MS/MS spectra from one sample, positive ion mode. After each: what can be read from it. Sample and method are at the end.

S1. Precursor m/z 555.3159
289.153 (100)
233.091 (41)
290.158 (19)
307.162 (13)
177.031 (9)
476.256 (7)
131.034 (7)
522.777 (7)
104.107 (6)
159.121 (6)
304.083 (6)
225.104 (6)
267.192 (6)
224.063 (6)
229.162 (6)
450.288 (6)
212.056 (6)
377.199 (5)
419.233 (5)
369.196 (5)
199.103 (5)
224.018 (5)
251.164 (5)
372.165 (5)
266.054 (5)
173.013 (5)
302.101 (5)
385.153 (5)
Ion formula probably C24H54NaO8P2+. A better scan would help confirm this. (p = 0.77). Eluted at 373 s.
Peak assignments: 131.034 = C5H7O4+; 233.091 = C8H19NaO4P+; 307.162 = C12H29NaO5P+; 377.199 = C16H36NaO4P2+; 385.153 = C13H32NaO7P2+

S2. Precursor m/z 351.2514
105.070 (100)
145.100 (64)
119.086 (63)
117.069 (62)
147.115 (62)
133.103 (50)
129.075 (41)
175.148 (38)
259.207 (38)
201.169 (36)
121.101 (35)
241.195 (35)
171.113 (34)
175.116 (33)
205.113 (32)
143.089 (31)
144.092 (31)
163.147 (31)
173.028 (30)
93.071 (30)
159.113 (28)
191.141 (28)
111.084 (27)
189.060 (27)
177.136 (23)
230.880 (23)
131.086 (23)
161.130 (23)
Ion formula probably C21H35O4+. A better scan would help confirm this. Some main peaks are unassigned, so the spectrum may be mixed. Eluted at 331 s.

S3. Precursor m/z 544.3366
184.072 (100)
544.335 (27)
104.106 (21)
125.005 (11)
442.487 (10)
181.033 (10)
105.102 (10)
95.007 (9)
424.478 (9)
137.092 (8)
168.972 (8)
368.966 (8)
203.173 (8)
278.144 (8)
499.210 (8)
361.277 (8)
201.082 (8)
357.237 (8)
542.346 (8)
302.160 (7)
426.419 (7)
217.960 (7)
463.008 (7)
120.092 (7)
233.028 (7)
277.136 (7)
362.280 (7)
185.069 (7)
Tentatively the lipid LPC 20:4 (C28H50NO7P, [M+H]+). (p = 0.57). Eluted at 366 s.
Peak assignments: 104.106 = C5H14NO+; 184.072 = C5H15NO4P+; 357.237 = C16H38O6P+; 544.335 = precursor

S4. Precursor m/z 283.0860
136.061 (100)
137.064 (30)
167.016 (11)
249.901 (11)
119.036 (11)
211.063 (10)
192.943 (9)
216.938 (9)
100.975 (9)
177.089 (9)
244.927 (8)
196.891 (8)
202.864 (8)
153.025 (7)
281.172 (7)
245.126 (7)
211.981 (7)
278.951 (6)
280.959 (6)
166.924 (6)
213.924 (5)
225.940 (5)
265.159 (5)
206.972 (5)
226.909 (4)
Ion formula probably C11H15N4O3S+. (p = 0.57). Eluted at 154 s.
Possible structures for C11H14N4O3S [M+H]+ (probability): OCC1CC(n2cnc3c(=S)nc[nH]c32)C(O)C1O 0.45; other 0.55
Peak assignments: 119.036 = C5H3N4+; 167.016 = C8H7O2S+

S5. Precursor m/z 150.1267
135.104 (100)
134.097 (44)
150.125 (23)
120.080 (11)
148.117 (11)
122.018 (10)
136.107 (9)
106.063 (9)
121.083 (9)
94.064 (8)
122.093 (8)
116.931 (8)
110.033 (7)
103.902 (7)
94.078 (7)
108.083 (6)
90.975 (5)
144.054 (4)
Ion formula probably C10H16N+. A better scan would help confirm this. (p = 0.64). Eluted at 93 s.
Peak assignments: 94.064 = C6H8N+; 106.063 = C7H8N+; 120.080 = C8H10N+; 134.097 = C9H12N+

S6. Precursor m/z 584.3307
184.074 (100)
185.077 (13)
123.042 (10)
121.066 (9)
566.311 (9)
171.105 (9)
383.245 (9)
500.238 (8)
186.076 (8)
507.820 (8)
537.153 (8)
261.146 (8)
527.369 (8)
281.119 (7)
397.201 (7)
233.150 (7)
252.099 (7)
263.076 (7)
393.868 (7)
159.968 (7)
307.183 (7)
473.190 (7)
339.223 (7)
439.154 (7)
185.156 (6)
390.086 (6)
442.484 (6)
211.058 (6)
Ion formula probably C30H51NO8P+. A better scan would help confirm this. (p = 0.72). Eluted at 318 s.
Peak assignments: 121.066 = C8H9O+; 185.156 = C11H21O2+; 211.058 = C10H11O5+; 261.146 = C16H21O3+; 281.119 = C18H17O3+; 397.201 = C17H34O8P+; 500.238 = C24H39NO8P+

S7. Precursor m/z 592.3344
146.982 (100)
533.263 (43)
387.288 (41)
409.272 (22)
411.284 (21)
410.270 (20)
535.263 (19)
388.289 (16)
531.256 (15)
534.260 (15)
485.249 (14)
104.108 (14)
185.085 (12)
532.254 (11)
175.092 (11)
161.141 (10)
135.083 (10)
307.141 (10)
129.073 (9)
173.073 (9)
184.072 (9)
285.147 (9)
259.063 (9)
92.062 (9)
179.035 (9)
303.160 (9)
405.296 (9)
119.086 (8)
Tentatively the lipid LPC 22:5 (C30H52NO7P, [M+Na]+). A better scan would help confirm this. (p = 0.66). Eluted at 368 s.
Peak assignments: 104.108 = C5H14NO+; 119.086 = C9H11+; 179.035 = C9H7O4+; 533.263 = C27H43NaO7P+; 534.260 = C26H42NNaO7P+

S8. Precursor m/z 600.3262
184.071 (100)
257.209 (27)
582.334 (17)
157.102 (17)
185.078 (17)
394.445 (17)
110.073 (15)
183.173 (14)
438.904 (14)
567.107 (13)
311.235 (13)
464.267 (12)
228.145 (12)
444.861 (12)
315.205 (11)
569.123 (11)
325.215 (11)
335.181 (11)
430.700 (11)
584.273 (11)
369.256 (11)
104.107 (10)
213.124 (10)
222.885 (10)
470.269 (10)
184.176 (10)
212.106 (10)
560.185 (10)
Ion formula probably C30H51NO9P+. A better scan would help confirm this. (p = 0.72). Eluted at 302 s.
Peak assignments: 104.107 = C5H14NO+; 157.102 = C12H13+; 183.173 = C12H23O+; 184.071 = C5H15NO4P+; 213.124 = C8H22O4P+; 257.209 = C15H29O3+; 335.181 = C19H27O5+; 470.269 = C24H41NO6P+

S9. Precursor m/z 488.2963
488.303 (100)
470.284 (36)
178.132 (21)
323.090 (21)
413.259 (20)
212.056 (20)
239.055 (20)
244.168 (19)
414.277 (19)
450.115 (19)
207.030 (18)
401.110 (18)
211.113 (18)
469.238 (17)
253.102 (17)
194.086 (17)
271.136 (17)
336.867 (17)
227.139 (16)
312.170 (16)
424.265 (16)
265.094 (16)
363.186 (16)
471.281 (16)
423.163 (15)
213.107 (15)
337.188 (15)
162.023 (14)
Ion formula probably C26H43NNaO6+. A better scan would help confirm this. Eluted at 284 s.

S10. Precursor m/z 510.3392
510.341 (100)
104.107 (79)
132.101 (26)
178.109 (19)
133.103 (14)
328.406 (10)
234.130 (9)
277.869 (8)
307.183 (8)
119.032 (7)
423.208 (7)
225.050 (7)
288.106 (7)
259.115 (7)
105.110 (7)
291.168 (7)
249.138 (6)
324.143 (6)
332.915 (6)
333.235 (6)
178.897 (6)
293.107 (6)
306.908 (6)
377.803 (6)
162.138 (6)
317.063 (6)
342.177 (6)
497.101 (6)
Likely LDGCC 18:4, CCC=CCC=CCC=CCC=CCCCCC(=O)OCC(O)COC(OCC[N+](C)(C)C)C(=O)[O-] or a close isomer (C28H47NO7, [M+H]+). (p = 0.74). Eluted at 337 s.
Possible structures (probability): LDGCC 18:4, CCC=CCC=CCC=CCC=CCCCCC(=O)OCC(O)COC(OCC[N+](C)(C)C)C(=O)[O-] as [M+H]+ 0.15; LDGCC 18:4, CCC=CCC=CCC=CCC=CCCCCC(=O)OCC(O)COC(OCC[N+](C)(C)C)C(=O)O as [M]+ 0.03; other 0.82
Peak assignments: 104.107 = C5H14NO+; 119.032 = C4H7O4+; 132.101 = C6H14NO2+; 178.109 = C7H16NO4+; 234.130 = C17H16N+; 288.106 = C12H18NO7+; 324.143 = C16H22NO6+; 510.341 = precursor

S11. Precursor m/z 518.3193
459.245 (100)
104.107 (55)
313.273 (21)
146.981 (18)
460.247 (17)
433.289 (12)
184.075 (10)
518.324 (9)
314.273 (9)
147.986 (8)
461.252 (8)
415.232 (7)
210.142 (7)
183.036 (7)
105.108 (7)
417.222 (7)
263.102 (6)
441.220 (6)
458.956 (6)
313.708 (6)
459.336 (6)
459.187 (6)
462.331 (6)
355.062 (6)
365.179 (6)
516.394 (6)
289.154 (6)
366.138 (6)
Likely the lipid LPC 16:0 (C24H50NO7P, [M+Na]+). (p = 0.89). Eluted at 375 s.
Peak assignments: 104.107 = C5H14NO+; 146.981 = C2H5NaO4P+; 313.273 = C19H37O3+; 459.245 = C21H41NaO7P+; 518.324 = precursor

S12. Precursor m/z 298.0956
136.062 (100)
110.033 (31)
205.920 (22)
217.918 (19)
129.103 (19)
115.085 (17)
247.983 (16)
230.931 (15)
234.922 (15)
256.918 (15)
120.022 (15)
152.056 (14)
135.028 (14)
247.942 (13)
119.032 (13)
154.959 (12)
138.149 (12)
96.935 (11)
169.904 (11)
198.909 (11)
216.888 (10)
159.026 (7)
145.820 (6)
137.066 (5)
Ion formula probably C11H16N5O3S+. A better scan would help confirm this. (p = 0.62). Eluted at 125 s.
Possible structures for C11H15N5O3S [M+H]+ (probability): 5'-methylthioadenosine, CSCC1OC(n2cnc3c(N)ncnc32)C(O)C1O 0.21; other 0.79
Peak assignments: 110.033 = C4H4N3O+; 129.103 = C6H13N2O+; 135.028 = C8H7S+; 136.062 = C5H6N5+; 152.056 = C5H6N5O+

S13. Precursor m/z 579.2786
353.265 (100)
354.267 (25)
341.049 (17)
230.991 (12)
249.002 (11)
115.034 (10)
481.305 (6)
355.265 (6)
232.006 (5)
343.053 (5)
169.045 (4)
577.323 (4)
Likely the lipid SQMG 16:0 (C25H48O11S, [M+Na]+). (p = 0.71). Eluted at 378 s.
Peak assignments: 341.049 = C9H18NaO10S+; 481.305 = C23H45O10+

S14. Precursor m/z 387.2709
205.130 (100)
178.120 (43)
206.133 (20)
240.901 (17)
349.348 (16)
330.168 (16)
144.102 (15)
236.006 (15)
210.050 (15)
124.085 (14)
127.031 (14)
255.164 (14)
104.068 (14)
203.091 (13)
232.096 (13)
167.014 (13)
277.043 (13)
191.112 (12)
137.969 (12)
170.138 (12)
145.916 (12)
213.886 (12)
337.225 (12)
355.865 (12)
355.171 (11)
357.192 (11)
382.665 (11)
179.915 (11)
Ion formula probably C20H36N4NaO2+. A better scan would help confirm this. Eluted at 218 s.

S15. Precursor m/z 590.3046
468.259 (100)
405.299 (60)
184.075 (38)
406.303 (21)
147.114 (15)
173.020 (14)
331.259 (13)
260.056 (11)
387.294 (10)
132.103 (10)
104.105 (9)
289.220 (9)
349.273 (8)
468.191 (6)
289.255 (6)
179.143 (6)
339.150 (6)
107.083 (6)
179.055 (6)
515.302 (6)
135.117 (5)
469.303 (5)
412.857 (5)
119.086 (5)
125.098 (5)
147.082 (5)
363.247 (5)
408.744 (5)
Ion formula probably C28H49NO10P+. A better scan would help confirm this. (p = 0.71). Eluted at 329 s.
Peak assignments: 104.105 = C5H14NO+; 119.086 = C9H11+; 132.103 = C6H14NO2+; 135.117 = C10H15+; 147.082 = C10H11O+; 173.020 = C3H10O6P+; 179.055 = C6H11O6+; 179.143 = C12H19O+; 260.056 = C13H10NO5+; 289.255 = C20H33O+; 349.273 = C22H37O3+; 405.299 = C25H41O4+

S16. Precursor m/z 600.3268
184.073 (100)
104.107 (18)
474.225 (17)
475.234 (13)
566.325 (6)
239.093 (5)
Ion formula probably C30H51NO9P+. (p = 0.57). Eluted at 328 s.
Peak assignments: 104.107 = C5H14NO+; 184.073 = C5H15NO4P+; 239.093 = C12H15O5+; 474.225 = C22H37NO8P+

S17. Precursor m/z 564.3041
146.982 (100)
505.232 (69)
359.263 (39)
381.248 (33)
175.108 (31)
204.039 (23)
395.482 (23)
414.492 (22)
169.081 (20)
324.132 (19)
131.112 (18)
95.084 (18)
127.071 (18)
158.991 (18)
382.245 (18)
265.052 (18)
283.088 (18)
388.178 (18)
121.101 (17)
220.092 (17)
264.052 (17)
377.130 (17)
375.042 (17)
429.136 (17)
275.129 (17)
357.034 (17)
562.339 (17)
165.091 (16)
Tentatively the lipid LPC 20:5 (C28H48NO7P, [M+Na]+). A better scan would help confirm this. (p = 0.69). Eluted at 346 s.
Peak assignments: 121.101 = C9H13+; 127.071 = C5H12NaO2+; 146.982 = C2H5NaO4P+; 165.091 = C10H13O2+; 175.108 = C10H16NaO+; 204.039 = C5H12NNaO4P+; 220.092 = C10H15NNaO3+; 275.129 = C16H19O4+; 382.245 = C19H38NNaO3P+; 505.232 = C25H39NaO7P+

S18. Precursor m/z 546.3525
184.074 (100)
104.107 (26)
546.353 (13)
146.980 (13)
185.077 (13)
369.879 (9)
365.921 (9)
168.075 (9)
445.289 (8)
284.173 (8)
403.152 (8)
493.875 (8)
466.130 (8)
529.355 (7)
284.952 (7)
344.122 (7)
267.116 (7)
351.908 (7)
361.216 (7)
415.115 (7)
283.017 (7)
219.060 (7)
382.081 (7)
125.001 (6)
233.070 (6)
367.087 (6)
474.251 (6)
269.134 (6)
Ion formula probably C28H53NO7P+. (p = 0.81). Eluted at 376 s.
Peak assignments: 104.107 = C5H14NO+; 125.001 = C2H6O4P+; 269.134 = C21H17+; 361.216 = C18H34O5P+; 445.289 = C27H42O3P+; 546.353 = precursor

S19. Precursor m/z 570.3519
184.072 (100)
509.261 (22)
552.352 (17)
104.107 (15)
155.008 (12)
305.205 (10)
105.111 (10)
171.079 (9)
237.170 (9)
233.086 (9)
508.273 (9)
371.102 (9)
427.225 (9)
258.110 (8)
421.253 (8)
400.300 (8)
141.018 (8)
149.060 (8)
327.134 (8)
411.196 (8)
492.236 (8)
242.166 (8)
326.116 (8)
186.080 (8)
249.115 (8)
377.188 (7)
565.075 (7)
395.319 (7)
Tentatively the lipid LPC 22:5 (C30H52NO7P, [M+H]+). (p = 0.57). Eluted at 375 s.
Peak assignments: 104.107 = C5H14NO+; 141.018 = C6H5O4+; 149.060 = C9H9O2+; 184.072 = C5H15NO4P+; 326.116 = C15H21NO5P+; 327.134 = C16H24O5P+; 411.196 = C21H32O6P+; 421.253 = C24H38O4P+; 427.225 = C22H36O6P+

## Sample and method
Organism or sample type: Acropora yongei
MS platform: maXis
Material: coral tissue extract
Extract: 70% methanol
Method: C18 UPLC, positive ESI, maXis Q-TOF
Dataset: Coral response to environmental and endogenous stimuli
